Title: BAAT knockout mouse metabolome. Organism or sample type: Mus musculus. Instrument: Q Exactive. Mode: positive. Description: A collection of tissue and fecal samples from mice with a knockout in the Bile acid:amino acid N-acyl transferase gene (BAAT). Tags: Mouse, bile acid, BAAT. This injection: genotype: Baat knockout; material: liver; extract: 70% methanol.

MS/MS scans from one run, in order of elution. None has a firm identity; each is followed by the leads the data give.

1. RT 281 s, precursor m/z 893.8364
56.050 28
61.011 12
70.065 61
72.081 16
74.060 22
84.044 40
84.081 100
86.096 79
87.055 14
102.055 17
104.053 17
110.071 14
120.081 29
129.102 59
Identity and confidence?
Fragments with one fitting formula: 129.102 C6H13N2O+, 120.081 C8H10N+, 110.071 C5H8N3+, 102.055 C4H8NO2+, 87.055 C3H7N2O+, 86.096 C5H12N+, 84.081 C5H10N+, 84.044 C4H6NO+, 74.060 C3H8NO+, 72.081 C4H10N+, 70.065 C4H8N+, 56.050 C3H6N+.

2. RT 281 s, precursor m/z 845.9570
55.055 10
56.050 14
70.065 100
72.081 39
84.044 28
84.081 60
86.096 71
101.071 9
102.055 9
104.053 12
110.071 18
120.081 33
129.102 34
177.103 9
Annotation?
Fragments with one fitting formula: 129.102 C6H13N2O+, 120.081 C8H10N+, 110.071 C5H8N3+, 102.055 C4H8NO2+, 101.071 C4H9N2O+, 86.096 C5H12N+, 84.081 C5H10N+, 84.044 C4H6NO+, 72.081 C4H10N+, 70.065 C4H8N+, 56.050 C3H6N+, 55.055 C4H7+.

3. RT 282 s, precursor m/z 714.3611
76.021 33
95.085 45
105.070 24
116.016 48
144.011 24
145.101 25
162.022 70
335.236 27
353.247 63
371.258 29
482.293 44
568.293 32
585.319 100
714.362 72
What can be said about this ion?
Ion C34H56N3O11S+, likely [M+H]+ of C34H55N3O11S; structure open.
Peak assignments: 714.362 C34H56N3O11S+ precursor | 585.319 C29H49N2O8S+ | 568.293 C29H46NO8S+ | 482.293 C26H44NO5S+ | 371.258 C24H35O3+ | 162.022 C5H8NO3S+ | 145.101 C11H13+ | 144.011 C5H6NO2S+ | 116.016 C4H6NOS+ | 105.070 C8H9+ | 95.085 C7H11+ | 76.021 C2H6NS+
Chance of each structure for C34H55N3O11S [M+H]+: CC(C(CC(=O)O)SCC(NC(=O)CCC(N)C(=O)O)C(=O)NCC(=O)O)C1CCC2C3C(O)C(O)C4CC(O)CCC4(C)C3CCC12C (in silico), p=0.15 | something else, p=0.85

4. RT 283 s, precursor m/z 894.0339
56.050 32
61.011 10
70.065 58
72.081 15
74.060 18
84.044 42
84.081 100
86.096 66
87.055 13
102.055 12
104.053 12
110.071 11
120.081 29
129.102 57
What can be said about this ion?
Fragments with one fitting formula: 129.102 C6H13N2O+, 120.081 C8H10N+, 110.071 C5H8N3+, 102.055 C4H8NO2+, 87.055 C3H7N2O+, 86.096 C5H12N+, 84.081 C5H10N+, 84.044 C4H6NO+, 74.060 C3H8NO+, 72.081 C4H10N+, 70.065 C4H8N+, 56.050 C3H6N+.

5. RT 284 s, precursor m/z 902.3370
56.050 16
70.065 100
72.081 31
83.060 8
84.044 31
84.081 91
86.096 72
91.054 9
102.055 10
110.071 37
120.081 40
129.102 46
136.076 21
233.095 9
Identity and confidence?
Ion C32H66N5O16P2S2+, likely [2M+NH4]+ of C16H31N2O8PS; structure open. Another ion of the same compound would help confirm this.
Peak assignments: 129.102 C6H13N2O+ | 120.081 C8H10N+ | 110.071 C5H8N3+ | 102.055 C4H8NO2+ | 91.054 C7H7+ | 86.096 C5H12N+ | 84.081 C5H10N+ | 84.044 C4H6NO+ | 83.060 C4H7N2+ | 72.081 C4H10N+ | 70.065 C4H8N+ | 56.050 C3H6N+

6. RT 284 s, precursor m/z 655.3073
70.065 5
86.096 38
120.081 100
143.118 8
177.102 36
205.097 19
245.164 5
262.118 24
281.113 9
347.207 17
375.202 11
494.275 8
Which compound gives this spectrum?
Tentatively CC(C)CC(NC(=O)CNC(=O)C(Cc1ccccc1)NC(=O)CN)C(=O)NC(Cc1ccccc1)C(=O)NC(CC(=O)O)C(=O)O or a related isomer (C32H42N6O9, [M+H]+). Likely class: Polypeptides.
Peak assignments: 281.113 C13H17N2O5+ | 262.118 C13H16N3O3+ | 245.164 C15H21N2O+ | 205.097 C11H13N2O2+ | 177.102 C10H13N2O+ | 143.118 C7H15N2O+ | 120.081 C8H10N+ | 86.096 C5H12N+ | 70.065 C4H8N+
Chance of each structure for C32H42N6O9 [M+H]+: CC(C)CC(NC(=O)CNC(=O)C(Cc1ccccc1)NC(=O)CN)C(=O)NC(Cc1ccccc1)C(=O)NC(CC(=O)O)C(=O)O, p=0.35 | CCC(C)C(NC(=O)CNC(=O)C(Cc1ccccc1)NC(=O)CN)C(=O)NC(Cc1ccccc1)C(=O)NC(CC(=O)O)C(=O)O (in silico), p=0.03 | something else, p=0.62

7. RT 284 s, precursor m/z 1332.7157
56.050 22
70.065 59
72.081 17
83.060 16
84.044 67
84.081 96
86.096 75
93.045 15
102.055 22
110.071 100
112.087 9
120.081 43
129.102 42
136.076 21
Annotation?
Fragments with one fitting formula: 136.076 C8H10NO+, 129.102 C6H13N2O+, 120.081 C8H10N+, 112.087 C5H10N3+, 110.071 C5H8N3+, 102.055 C4H8NO2+, 93.045 C5H5N2+, 86.096 C5H12N+, 84.081 C5H10N+, 84.044 C4H6NO+, 83.060 C4H7N2+, 72.081 C4H10N+, 70.065 C4H8N+, 56.050 C3H6N+.

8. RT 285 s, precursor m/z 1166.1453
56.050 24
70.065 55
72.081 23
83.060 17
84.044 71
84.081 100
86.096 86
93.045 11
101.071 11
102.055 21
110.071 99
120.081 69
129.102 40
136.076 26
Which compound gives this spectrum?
Fragments with one fitting formula: 136.076 C8H10NO+, 129.102 C6H13N2O+, 120.081 C8H10N+, 110.071 C5H8N3+, 102.055 C4H8NO2+, 101.071 C4H9N2O+, 93.045 C5H5N2+, 86.096 C5H12N+, 84.081 C5H10N+, 84.044 C4H6NO+, 83.060 C4H7N2+, 72.081 C4H10N+, 70.065 C4H8N+, 56.050 C3H6N+.

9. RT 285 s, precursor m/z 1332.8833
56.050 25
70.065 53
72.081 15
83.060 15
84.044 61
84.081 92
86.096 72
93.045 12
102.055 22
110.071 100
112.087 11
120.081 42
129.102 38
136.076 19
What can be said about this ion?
Fragments with one fitting formula: 136.076 C8H10NO+, 129.102 C6H13N2O+, 120.081 C8H10N+, 112.087 C5H10N3+, 110.071 C5H8N3+, 102.055 C4H8NO2+, 93.045 C5H5N2+, 86.096 C5H12N+, 84.081 C5H10N+, 84.044 C4H6NO+, 83.060 C4H7N2+, 72.081 C4H10N+, 70.065 C4H8N+, 56.050 C3H6N+.

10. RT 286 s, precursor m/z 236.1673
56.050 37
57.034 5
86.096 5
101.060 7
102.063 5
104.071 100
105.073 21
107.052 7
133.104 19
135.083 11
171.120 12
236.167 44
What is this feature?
Formula candidates: C11H26NO2S+, score 0.71. If right, neutral C11H25NO2S, [M+H]+. If C11H26NO2S+: peaks explained: 171.120 C10H19S+, 135.083 C6H15OS+, 133.104 C7H17S+, 107.052 C4H11OS+, 104.071 C4H10NO2+, 101.060 C5H9O2+, 86.096 C5H12N+, 57.034 C3H5O+, 56.050 C3H6N+.

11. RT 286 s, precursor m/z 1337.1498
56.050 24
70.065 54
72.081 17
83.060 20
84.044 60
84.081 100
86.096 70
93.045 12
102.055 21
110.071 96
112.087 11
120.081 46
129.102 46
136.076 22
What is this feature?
Fragments with one fitting formula: 136.076 C8H10NO+, 129.102 C6H13N2O+, 120.081 C8H10N+, 112.087 C5H10N3+, 110.071 C5H8N3+, 102.055 C4H8NO2+, 93.045 C5H5N2+, 86.096 C5H12N+, 84.081 C5H10N+, 84.044 C4H6NO+, 83.060 C4H7N2+, 72.081 C4H10N+, 70.065 C4H8N+, 56.050 C3H6N+.

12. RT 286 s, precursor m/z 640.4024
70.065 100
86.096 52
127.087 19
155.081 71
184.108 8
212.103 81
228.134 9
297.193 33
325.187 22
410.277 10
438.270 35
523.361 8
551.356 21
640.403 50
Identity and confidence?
Ion C30H54N7O8+, likely [M+H]+ of C30H53N7O8; structure open. Likely class: Polypeptides.
Peak assignments: 640.403 C30H54N7O8+ precursor | 438.270 C21H36N5O5+ | 325.187 C15H25N4O4+ | 297.193 C14H25N4O3+ | 228.134 C10H18N3O3+ | 212.103 C9H14N3O3+ | 184.108 C8H14N3O2+ | 155.081 C7H11N2O2+ | 127.087 C6H11N2O+ | 86.096 C5H12N+ | 70.065 C4H8N+

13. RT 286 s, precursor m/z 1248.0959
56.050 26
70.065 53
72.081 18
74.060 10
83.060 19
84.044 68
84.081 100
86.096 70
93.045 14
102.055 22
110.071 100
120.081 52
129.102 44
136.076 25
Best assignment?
Fragments with one fitting formula: 136.076 C8H10NO+, 129.102 C6H13N2O+, 120.081 C8H10N+, 110.071 C5H8N3+, 102.055 C4H8NO2+, 93.045 C5H5N2+, 86.096 C5H12N+, 84.081 C5H10N+, 84.044 C4H6NO+, 83.060 C4H7N2+, 74.060 C3H8NO+, 72.081 C4H10N+, 70.065 C4H8N+, 56.050 C3H6N+.

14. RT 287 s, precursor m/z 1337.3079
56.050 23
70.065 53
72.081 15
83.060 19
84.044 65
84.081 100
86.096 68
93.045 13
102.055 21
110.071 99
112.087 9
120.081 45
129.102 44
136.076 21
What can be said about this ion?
Fragments with one fitting formula: 136.076 C8H10NO+, 129.102 C6H13N2O+, 120.081 C8H10N+, 112.087 C5H10N3+, 110.071 C5H8N3+, 102.055 C4H8NO2+, 93.045 C5H5N2+, 86.096 C5H12N+, 84.081 C5H10N+, 84.044 C4H6NO+, 83.060 C4H7N2+, 72.081 C4H10N+, 70.065 C4H8N+, 56.050 C3H6N+.

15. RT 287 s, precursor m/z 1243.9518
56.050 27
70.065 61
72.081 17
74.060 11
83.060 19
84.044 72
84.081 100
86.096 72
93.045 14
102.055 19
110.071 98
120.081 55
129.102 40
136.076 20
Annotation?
Fragments with one fitting formula: 136.076 C8H10NO+, 129.102 C6H13N2O+, 120.081 C8H10N+, 110.071 C5H8N3+, 102.055 C4H8NO2+, 93.045 C5H5N2+, 86.096 C5H12N+, 84.081 C5H10N+, 84.044 C4H6NO+, 83.060 C4H7N2+, 74.060 C3H8NO+, 72.081 C4H10N+, 70.065 C4H8N+, 56.050 C3H6N+.

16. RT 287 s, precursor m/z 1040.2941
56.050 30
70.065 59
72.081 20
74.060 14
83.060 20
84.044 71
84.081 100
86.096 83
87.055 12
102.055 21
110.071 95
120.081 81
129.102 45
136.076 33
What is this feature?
Fragments with one fitting formula: 136.076 C8H10NO+, 129.102 C6H13N2O+, 120.081 C8H10N+, 110.071 C5H8N3+, 102.055 C4H8NO2+, 87.055 C3H7N2O+, 86.096 C5H12N+, 84.081 C5H10N+, 84.044 C4H6NO+, 83.060 C4H7N2+, 74.060 C3H8NO+, 72.081 C4H10N+, 70.065 C4H8N+, 56.050 C3H6N+.

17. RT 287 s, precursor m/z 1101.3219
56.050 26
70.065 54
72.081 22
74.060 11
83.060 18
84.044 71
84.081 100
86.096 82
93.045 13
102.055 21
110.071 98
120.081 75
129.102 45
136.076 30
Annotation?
Fragments with one fitting formula: 136.076 C8H10NO+, 129.102 C6H13N2O+, 120.081 C8H10N+, 110.071 C5H8N3+, 102.055 C4H8NO2+, 93.045 C5H5N2+, 86.096 C5H12N+, 84.081 C5H10N+, 84.044 C4H6NO+, 83.060 C4H7N2+, 74.060 C3H8NO+, 72.081 C4H10N+, 70.065 C4H8N+, 56.050 C3H6N+.

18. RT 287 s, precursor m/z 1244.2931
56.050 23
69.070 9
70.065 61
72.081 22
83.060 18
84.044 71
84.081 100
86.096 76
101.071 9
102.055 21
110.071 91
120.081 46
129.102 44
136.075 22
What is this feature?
Fragments with one fitting formula: 136.075 C8H10NO+, 129.102 C6H13N2O+, 120.081 C8H10N+, 110.071 C5H8N3+, 102.055 C4H8NO2+, 101.071 C4H9N2O+, 86.096 C5H12N+, 84.081 C5H10N+, 84.044 C4H6NO+, 83.060 C4H7N2+, 72.081 C4H10N+, 70.065 C4H8N+, 69.070 C5H9+, 56.050 C3H6N+.

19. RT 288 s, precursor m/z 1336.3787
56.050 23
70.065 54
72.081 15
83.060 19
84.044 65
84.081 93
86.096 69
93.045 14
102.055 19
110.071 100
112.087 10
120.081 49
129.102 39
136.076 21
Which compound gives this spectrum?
Fragments with one fitting formula: 136.076 C8H10NO+, 129.102 C6H13N2O+, 120.081 C8H10N+, 112.087 C5H10N3+, 110.071 C5H8N3+, 102.055 C4H8NO2+, 93.045 C5H5N2+, 86.096 C5H12N+, 84.081 C5H10N+, 84.044 C4H6NO+, 83.060 C4H7N2+, 72.081 C4H10N+, 70.065 C4H8N+, 56.050 C3H6N+.

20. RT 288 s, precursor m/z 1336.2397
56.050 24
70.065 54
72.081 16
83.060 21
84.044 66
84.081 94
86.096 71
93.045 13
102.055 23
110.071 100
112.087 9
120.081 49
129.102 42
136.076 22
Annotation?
Fragments with one fitting formula: 136.076 C8H10NO+, 129.102 C6H13N2O+, 120.081 C8H10N+, 112.087 C5H10N3+, 110.071 C5H8N3+, 102.055 C4H8NO2+, 93.045 C5H5N2+, 86.096 C5H12N+, 84.081 C5H10N+, 84.044 C4H6NO+, 83.060 C4H7N2+, 72.081 C4H10N+, 70.065 C4H8N+, 56.050 C3H6N+.

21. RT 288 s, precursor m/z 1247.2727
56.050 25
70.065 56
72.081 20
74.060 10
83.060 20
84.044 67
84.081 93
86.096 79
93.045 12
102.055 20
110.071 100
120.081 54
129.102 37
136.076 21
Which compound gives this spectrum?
Fragments with one fitting formula: 136.076 C8H10NO+, 129.102 C6H13N2O+, 120.081 C8H10N+, 110.071 C5H8N3+, 102.055 C4H8NO2+, 93.045 C5H5N2+, 86.096 C5H12N+, 84.081 C5H10N+, 84.044 C4H6NO+, 83.060 C4H7N2+, 74.060 C3H8NO+, 72.081 C4H10N+, 70.065 C4H8N+, 56.050 C3H6N+.

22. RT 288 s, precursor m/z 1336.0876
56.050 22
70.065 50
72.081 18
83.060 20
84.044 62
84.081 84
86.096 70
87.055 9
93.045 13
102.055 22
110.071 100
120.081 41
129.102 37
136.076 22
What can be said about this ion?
Fragments with one fitting formula: 136.076 C8H10NO+, 129.102 C6H13N2O+, 120.081 C8H10N+, 110.071 C5H8N3+, 102.055 C4H8NO2+, 93.045 C5H5N2+, 87.055 C3H7N2O+, 86.096 C5H12N+, 84.081 C5H10N+, 84.044 C4H6NO+, 83.060 C4H7N2+, 72.081 C4H10N+, 70.065 C4H8N+, 56.050 C3H6N+.

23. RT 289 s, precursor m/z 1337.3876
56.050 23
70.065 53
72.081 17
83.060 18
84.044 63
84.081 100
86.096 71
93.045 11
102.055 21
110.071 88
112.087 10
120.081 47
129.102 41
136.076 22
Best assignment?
Fragments with one fitting formula: 136.076 C8H10NO+, 129.102 C6H13N2O+, 120.081 C8H10N+, 112.087 C5H10N3+, 110.071 C5H8N3+, 102.055 C4H8NO2+, 93.045 C5H5N2+, 86.096 C5H12N+, 84.081 C5H10N+, 84.044 C4H6NO+, 83.060 C4H7N2+, 72.081 C4H10N+, 70.065 C4H8N+, 56.050 C3H6N+.

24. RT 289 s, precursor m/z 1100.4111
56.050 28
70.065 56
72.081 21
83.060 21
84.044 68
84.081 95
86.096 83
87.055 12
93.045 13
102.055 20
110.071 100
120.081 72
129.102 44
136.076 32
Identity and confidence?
Fragments with one fitting formula: 136.076 C8H10NO+, 129.102 C6H13N2O+, 120.081 C8H10N+, 110.071 C5H8N3+, 102.055 C4H8NO2+, 93.045 C5H5N2+, 87.055 C3H7N2O+, 86.096 C5H12N+, 84.081 C5H10N+, 84.044 C4H6NO+, 83.060 C4H7N2+, 72.081 C4H10N+, 70.065 C4H8N+, 56.050 C3H6N+.

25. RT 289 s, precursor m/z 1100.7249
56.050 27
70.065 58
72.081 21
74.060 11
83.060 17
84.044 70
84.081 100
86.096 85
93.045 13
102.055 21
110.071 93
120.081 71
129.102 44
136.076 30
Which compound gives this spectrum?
Ion C52H98N11O14+, likely [2M+NH4]+ of C26H47N5O7; structure open. Another ion of the same compound would help confirm this.
Peak assignments: 136.076 C8H10NO+ | 129.102 C6H13N2O+ | 120.081 C8H10N+ | 110.071 C5H8N3+ | 102.055 C4H8NO2+ | 93.045 C5H5N2+ | 86.096 C5H12N+ | 84.081 C5H10N+ | 84.044 C4H6NO+ | 83.060 C4H7N2+ | 74.060 C3H8NO+ | 72.081 C4H10N+ | 70.065 C4H8N+ | 56.050 C3H6N+

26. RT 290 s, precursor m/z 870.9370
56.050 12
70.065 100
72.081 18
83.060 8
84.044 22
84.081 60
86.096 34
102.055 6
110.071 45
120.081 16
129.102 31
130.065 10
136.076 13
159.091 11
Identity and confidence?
Fragments with one fitting formula: 159.091 C10H11N2+, 136.076 C8H10NO+, 130.065 C9H8N+, 129.102 C6H13N2O+, 120.081 C8H10N+, 110.071 C5H8N3+, 102.055 C4H8NO2+, 86.096 C5H12N+, 84.081 C5H10N+, 84.044 C4H6NO+, 83.060 C4H7N2+, 72.081 C4H10N+, 70.065 C4H8N+, 56.050 C3H6N+.

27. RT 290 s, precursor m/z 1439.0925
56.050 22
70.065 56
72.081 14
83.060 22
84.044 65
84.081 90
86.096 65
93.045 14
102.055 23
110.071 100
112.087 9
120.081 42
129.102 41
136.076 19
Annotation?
Fragments with one fitting formula: 136.076 C8H10NO+, 129.102 C6H13N2O+, 120.081 C8H10N+, 112.087 C5H10N3+, 110.071 C5H8N3+, 102.055 C4H8NO2+, 93.045 C5H5N2+, 86.096 C5H12N+, 84.081 C5H10N+, 84.044 C4H6NO+, 83.060 C4H7N2+, 72.081 C4H10N+, 70.065 C4H8N+, 56.050 C3H6N+.

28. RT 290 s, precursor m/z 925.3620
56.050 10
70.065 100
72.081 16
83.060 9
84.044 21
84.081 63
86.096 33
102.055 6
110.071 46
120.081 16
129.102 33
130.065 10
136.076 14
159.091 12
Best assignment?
Fragments with one fitting formula: 159.091 C10H11N2+, 136.076 C8H10NO+, 130.065 C9H8N+, 129.102 C6H13N2O+, 120.081 C8H10N+, 110.071 C5H8N3+, 102.055 C4H8NO2+, 86.096 C5H12N+, 84.081 C5H10N+, 84.044 C4H6NO+, 83.060 C4H7N2+, 72.081 C4H10N+, 70.065 C4H8N+, 56.050 C3H6N+.

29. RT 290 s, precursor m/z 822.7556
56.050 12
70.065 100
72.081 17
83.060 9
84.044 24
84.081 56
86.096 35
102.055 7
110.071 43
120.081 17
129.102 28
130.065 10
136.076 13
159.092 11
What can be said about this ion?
Fragments with one fitting formula: 159.092 C10H11N2+, 136.076 C8H10NO+, 130.065 C9H8N+, 129.102 C6H13N2O+, 120.081 C8H10N+, 110.071 C5H8N3+, 102.055 C4H8NO2+, 86.096 C5H12N+, 84.081 C5H10N+, 84.044 C4H6NO+, 83.060 C4H7N2+, 72.081 C4H10N+, 70.065 C4H8N+, 56.050 C3H6N+.
